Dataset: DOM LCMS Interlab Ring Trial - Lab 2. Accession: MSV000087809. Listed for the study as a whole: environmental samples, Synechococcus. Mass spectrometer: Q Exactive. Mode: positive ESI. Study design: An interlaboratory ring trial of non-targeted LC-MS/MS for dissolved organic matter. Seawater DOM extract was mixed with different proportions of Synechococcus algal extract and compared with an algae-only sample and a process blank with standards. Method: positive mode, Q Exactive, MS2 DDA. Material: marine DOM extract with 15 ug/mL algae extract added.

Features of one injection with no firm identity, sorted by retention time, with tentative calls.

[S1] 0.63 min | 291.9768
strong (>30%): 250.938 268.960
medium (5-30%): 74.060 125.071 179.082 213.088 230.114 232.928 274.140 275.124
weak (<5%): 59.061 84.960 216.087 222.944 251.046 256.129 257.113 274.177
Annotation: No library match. Formula: undetermined. Low-mass fragments fit 74.060 C3H8NO+.

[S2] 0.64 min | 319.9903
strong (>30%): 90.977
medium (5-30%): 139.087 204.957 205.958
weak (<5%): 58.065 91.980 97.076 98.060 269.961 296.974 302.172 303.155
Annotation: Likely inorganic or metal-containing ion.

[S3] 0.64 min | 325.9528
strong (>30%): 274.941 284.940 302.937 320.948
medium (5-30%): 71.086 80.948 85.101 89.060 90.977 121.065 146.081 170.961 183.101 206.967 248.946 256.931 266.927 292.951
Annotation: Likely inorganic or metal-containing ion.
